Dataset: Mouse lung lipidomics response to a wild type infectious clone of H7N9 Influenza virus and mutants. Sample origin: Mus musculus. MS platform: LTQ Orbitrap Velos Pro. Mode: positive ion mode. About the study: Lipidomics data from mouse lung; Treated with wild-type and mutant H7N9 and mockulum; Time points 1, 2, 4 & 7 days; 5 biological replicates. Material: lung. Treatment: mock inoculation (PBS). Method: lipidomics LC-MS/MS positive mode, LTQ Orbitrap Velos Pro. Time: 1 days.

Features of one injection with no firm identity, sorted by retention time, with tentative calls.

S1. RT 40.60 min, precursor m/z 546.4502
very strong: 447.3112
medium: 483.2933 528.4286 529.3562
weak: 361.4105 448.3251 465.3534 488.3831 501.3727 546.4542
Best ion formula, uncertain: C34H60NO4+. A better scan would help confirm this. Much of the strong signal is not assigned to this ion.

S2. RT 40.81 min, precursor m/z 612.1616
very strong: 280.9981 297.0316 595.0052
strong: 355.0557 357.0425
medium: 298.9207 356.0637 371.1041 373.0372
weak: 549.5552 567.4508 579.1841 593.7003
Reads as siloxane background ion. A better scan would help confirm this.

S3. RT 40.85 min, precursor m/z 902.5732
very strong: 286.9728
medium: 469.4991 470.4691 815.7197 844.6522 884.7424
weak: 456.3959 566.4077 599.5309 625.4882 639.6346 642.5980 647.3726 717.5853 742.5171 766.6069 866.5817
Best ion formula, uncertain: C47H85NO13P+.

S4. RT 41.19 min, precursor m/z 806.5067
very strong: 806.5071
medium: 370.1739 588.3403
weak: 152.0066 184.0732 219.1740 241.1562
[M+Na]+ of C48H69N3O6; a weak lead is CC(C)Cc1cc(Cn2c(=O)n(Cc3cc(CC(C)C)c(O)c(C(C)(C)C)c3)c(=O)n(Cc3cc(CC(C)C)c(O)c(C(C)(C)C)c3)c2=O)cc(C(C)(C)C)c1O or something close to it. Likely class: Benzene and substituted derivatives.
Peak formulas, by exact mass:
- 152.0066: C3H3N3NaO3+
- 184.0732: C10H11NNaO+
- 219.1740: C15H23O+
- 241.1562: C15H22NaO+
- 370.1739: C18H25N3NaO4+
- 588.3403: C33H47N3NaO5+
- 806.5071: precursor
Ranked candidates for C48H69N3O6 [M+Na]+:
- 30% Irganox 3114, CC(C)(C)c1cc(Cn2c(=O)n(Cc3cc(C(C)(C)C)c(O)c(C(C)(C)C)c3)c(=O)n(Cc3cc(C(C)(C)C)c(O)c(C(C)(C)C)c3)c2=O)cc(C(C)(C)C)c1O
- 3% CC(C)Cc1cc(Cn2c(=O)n(Cc3cc(CC(C)C)c(O)c(C(C)(C)C)c3)c(=O)n(Cc3cc(CC(C)C)c(O)c(C(C)(C)C)c3)c2=O)cc(C(C)(C)C)c1O
- 67% none of these

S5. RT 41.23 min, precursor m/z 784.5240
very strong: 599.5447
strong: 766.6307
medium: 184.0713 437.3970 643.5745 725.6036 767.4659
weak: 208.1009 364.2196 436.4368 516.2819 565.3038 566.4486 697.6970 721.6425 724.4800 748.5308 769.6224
Best ion formula, uncertain: C48H70N3O6+. This ion alone may not settle the call.

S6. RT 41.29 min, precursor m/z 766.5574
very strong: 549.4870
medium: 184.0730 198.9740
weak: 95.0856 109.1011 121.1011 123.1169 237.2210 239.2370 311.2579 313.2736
Best ion formula, uncertain: C40H81NO10P+.
Peak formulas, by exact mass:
- 95.0856: C7H11+
- 109.1011: C8H13+
- 121.1011: C9H13+
- 123.1169: C9H15+
- 184.0730: C5H15NO4P+
- 237.2210: C16H29O+
- 239.2370: C16H31O+
- 311.2579: C19H35O3+
- 313.2736: C19H37O3+
- 549.4870: C35H65O4+

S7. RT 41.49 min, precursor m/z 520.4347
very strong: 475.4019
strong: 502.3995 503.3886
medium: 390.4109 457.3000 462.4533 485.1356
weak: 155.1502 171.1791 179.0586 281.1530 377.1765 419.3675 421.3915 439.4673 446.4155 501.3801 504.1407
Best ion formula, uncertain: C32H58NO4+.

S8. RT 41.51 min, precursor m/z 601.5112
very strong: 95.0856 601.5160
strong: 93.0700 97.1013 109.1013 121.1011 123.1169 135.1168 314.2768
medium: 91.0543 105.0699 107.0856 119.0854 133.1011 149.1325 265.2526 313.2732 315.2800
By mass alone: 149.1325 C11H17+, 135.1168 C10H15+, 133.1011 C10H13+, 123.1169 C9H15+, 121.1011 C9H13+, 119.0854 C9H11+, 109.1013 C8H13+, 107.0856 C8H11+, 105.0699 C8H9+, 97.1013 C7H13+, 95.0856 C7H11+, 93.0700 C7H9+, 91.0543 C7H7+. Candidate ion formulas, none certain: C38H69N2OS+ (89% of fragment height). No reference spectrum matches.

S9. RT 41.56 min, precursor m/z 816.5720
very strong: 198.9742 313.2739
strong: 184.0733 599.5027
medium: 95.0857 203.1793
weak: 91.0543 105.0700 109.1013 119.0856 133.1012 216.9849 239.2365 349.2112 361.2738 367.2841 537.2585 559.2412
By mass alone: 133.1012 C10H13+, 119.0856 C9H11+, 109.1013 C8H13+, 105.0700 C8H9+, 95.0857 C7H11+. Formula: undetermined. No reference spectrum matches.

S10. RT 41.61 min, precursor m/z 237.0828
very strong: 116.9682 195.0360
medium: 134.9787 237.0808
Reads as calcium adduct ion (CaC8H21O3S+).

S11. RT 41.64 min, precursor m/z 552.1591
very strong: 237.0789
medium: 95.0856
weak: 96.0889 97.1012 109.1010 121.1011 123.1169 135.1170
By mass alone: 121.1011 C9H13+, 109.1010 C8H13+, 95.0856 C7H11+. Formula: undetermined. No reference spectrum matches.

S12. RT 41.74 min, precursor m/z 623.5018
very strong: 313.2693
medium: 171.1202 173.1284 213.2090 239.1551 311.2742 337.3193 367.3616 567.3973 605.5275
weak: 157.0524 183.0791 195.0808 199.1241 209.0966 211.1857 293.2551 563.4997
Composition C41H67O4+; not identified further. A better scan would help confirm this. Much of the strong signal is not assigned to this ion.

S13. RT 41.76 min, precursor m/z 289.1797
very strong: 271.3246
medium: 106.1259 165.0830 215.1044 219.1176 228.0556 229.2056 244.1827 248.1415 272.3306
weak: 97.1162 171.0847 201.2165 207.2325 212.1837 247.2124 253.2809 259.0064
Best ion formula, uncertain: C18H25O3+. A better scan would help confirm this. Much of the strong signal is not assigned to this ion.

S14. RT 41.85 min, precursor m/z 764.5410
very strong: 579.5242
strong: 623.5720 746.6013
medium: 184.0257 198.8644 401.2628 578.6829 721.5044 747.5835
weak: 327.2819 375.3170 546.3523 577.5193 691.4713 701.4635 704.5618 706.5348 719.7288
Best ion formula, uncertain: C40H79NO10P+.

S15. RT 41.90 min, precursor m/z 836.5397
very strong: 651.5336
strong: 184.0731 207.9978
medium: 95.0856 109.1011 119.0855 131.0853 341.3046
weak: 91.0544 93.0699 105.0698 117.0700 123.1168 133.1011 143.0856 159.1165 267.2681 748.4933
Composition C46H79NO10P+; not identified further. Likely class: Glycerophospholipids.
Peak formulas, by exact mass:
- 91.0544: C7H7+
- 93.0699: C7H9+
- 95.0856: C7H11+
- 105.0698: C8H9+
- 109.1011: C8H13+
- 117.0700: C9H9+
- 119.0855: C9H11+
- 123.1168: C9H15+
- 131.0853: C10H11+
- 133.1011: C10H13+
- 143.0856: C11H11+
- 159.1165: C12H15+
- 184.0731: C5H15NO4P+
- 267.2681: C18H35O+
- 341.3046: C21H41O3+
- 748.4933: C42H71NO8P+

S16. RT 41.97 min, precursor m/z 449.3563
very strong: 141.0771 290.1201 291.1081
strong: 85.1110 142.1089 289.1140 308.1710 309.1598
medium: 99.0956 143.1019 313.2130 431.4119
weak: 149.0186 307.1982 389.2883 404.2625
By mass alone: 142.1089 C5H12N5+, 141.0771 C5H9N4O+. Formula: undetermined. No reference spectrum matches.

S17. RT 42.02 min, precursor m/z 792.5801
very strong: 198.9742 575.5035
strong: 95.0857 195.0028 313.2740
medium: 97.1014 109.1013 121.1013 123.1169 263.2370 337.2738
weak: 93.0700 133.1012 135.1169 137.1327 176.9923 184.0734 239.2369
By mass alone: 137.1327 C10H17+, 135.1169 C10H15+, 133.1012 C10H13+, 123.1169 C9H15+, 121.1013 C9H13+, 109.1013 C8H13+, 97.1014 C7H13+, 95.0857 C7H11+, 93.0700 C7H9+. Formula: undetermined. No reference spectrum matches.

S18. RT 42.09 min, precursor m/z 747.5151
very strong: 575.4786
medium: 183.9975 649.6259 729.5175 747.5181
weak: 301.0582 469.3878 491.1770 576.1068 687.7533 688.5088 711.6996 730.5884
Likely formula C40H75O10P ([M+H]+, ion C40H76O10P+). A better scan would help confirm this.
Peak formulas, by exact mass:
- 469.3878: C28H53O5+
- 575.4786: C33H68O5P+
- 747.5181: precursor

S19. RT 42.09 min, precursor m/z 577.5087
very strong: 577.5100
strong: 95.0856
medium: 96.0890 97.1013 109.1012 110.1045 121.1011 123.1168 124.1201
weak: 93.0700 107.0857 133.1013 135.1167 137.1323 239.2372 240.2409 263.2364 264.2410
By mass alone: 137.1323 C10H17+, 135.1167 C10H15+, 133.1013 C10H13+, 123.1168 C9H15+, 121.1011 C9H13+, 109.1012 C8H13+, 107.0857 C8H11+, 97.1013 C7H13+, 95.0856 C7H11+, 93.0700 C7H9+. Formula: undetermined. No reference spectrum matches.

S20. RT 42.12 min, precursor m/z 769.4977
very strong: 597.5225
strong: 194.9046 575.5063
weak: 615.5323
Best ion formula, uncertain: C40H75NaO10P+. This ion alone may not settle the call.
Peak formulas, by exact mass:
- 597.5225: C38H70NaO3+
- 615.5323: C38H72NaO4+

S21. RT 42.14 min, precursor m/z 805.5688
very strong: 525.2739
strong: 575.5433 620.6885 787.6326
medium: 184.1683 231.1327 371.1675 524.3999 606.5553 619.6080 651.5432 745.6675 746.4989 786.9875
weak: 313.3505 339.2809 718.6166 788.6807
Best ion formula, uncertain: C42H82N2O10P+.

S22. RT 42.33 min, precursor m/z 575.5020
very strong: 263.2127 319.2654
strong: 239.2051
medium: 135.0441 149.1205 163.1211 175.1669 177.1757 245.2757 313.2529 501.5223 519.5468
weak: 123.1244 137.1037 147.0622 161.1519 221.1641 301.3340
Composition C37H67O4+; not identified further. A better scan would help confirm this.

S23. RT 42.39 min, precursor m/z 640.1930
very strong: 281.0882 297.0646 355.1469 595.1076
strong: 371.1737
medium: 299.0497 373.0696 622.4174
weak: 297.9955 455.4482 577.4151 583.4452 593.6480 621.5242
Reads as siloxane background ion. A better scan would help confirm this.

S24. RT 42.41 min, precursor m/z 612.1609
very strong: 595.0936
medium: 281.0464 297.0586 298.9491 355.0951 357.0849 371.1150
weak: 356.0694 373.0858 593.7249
Reads as siloxane background ion. A better scan would help confirm this.

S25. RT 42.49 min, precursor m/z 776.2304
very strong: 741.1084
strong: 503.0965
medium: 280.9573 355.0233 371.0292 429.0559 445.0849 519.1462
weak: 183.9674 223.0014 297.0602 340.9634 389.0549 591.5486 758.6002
Reads as siloxane background ion. A better scan would help confirm this.
